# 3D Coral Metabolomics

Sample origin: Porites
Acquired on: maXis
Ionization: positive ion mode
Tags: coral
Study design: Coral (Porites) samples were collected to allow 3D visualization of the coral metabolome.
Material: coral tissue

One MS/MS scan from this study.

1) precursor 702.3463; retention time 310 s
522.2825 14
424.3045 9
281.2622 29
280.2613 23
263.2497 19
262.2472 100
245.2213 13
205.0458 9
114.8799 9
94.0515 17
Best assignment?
Neutral losses: C6H12O6 to 522.2825. Formula: undetermined. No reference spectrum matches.
